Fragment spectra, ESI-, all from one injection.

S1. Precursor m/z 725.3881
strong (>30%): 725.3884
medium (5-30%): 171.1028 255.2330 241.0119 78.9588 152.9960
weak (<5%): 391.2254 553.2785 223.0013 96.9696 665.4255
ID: Tentatively the lipid PI 25:1;O (C34H63O14P, [M-H]-). Confidence 0.55.
Fragment ions: m/z 78.9588 O3P-; m/z 96.9696 H2O4P-; m/z 152.9960 C3H6O5P-; m/z 171.1028 C9H15O3-; m/z 223.0013 C6H8O7P-; m/z 241.0119 C6H10O8P-; m/z 255.2330 C16H31O2-; m/z 391.2254 C19H36O6P-; m/z 553.2785 C25H46O11P- (C9H16O3 lost); m/z 725.3884 C34H62O14P- precursor

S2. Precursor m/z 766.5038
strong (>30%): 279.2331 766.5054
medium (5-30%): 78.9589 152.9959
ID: Tentatively the lipid PS O-36:5 (C42H74NO9P, [M-H]-). Confidence 0.54.
Fragment ions: m/z 78.9589 O3P-; m/z 152.9959 C3H6O5P-; m/z 279.2331 C18H31O2-; m/z 766.5054 C42H73NO9P- precursor

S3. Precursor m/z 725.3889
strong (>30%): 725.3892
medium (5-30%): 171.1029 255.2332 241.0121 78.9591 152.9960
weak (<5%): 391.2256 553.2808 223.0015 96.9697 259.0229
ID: Tentatively the lipid PI 25:1;O (C34H63O14P, [M-H]-). Confidence 0.55.
Fragment ions: m/z 78.9591 O3P-; m/z 96.9697 H2O4P-; m/z 152.9960 C3H6O5P-; m/z 171.1029 C9H15O3-; m/z 223.0015 C6H8O7P-; m/z 241.0121 C6H10O8P-; m/z 255.2332 C16H31O2-; m/z 259.0229 C6H12O9P-; m/z 391.2256 C19H36O6P-; m/z 725.3892 C34H62O14P- precursor

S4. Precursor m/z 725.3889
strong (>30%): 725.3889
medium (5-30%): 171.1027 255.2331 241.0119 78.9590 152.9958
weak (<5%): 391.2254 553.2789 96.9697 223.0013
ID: Tentatively the lipid PI 25:1;O (C34H63O14P, [M-H]-). Confidence 0.55.
Fragment ions: m/z 78.9590 O3P-; m/z 96.9697 H2O4P-; m/z 152.9958 C3H6O5P-; m/z 171.1027 C9H15O3-; m/z 223.0013 C6H8O7P-; m/z 241.0119 C6H10O8P-; m/z 255.2331 C16H31O2-; m/z 391.2254 C19H36O6P-; m/z 553.2789 C25H46O11P- (C9H16O3 lost); m/z 725.3889 C34H62O14P- precursor

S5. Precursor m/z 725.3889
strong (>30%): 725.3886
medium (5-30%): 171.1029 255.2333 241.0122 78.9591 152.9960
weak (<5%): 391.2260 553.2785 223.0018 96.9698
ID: Tentatively the lipid PI 25:1;O (C34H63O14P, [M-H]-). Confidence 0.55.
Fragment ions: m/z 78.9591 O3P-; m/z 96.9698 H2O4P-; m/z 152.9960 C3H6O5P-; m/z 171.1029 C9H15O3-; m/z 223.0018 C6H8O7P-; m/z 241.0122 C6H10O8P-; m/z 255.2333 C16H31O2-; m/z 391.2260 C19H36O6P-; m/z 553.2785 C25H46O11P- (C9H16O3 lost); m/z 725.3886 C34H62O14P- precursor

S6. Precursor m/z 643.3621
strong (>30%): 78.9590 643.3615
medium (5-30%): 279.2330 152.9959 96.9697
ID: Ion C33H56O10P-, likely [M-H]- of C33H57O10P; structure open. Likely class: Glycerophospholipids. This scan alone may not settle the call. Confidence 0.87.
Fragment ions: m/z 78.9590 O3P-; m/z 96.9697 H2O4P-; m/z 152.9959 C3H6O5P-; m/z 279.2330 C18H31O2-; m/z 643.3615 C33H56O10P- precursor

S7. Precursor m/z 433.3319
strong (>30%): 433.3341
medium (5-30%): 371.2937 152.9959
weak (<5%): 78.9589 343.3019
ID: Tentative composition C27H45O4-. This scan alone may not settle the call.

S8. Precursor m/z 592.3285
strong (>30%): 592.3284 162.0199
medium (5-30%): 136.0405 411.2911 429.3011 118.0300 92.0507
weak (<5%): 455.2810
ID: Tentative composition C35H46NO7-. Confidence 0.82.
Fragment ions: m/z 92.0507 C6H6N-; m/z 118.0300 C7H4NO-; m/z 136.0405 C7H6NO2-; m/z 411.2911 C27H39O3- (C8H7NO4 lost); m/z 429.3011 C27H41O4- (C8H5NO3 lost); m/z 455.2810 C28H39O5- (C7H7NO2 lost); m/z 592.3284 C35H46NO7- precursor
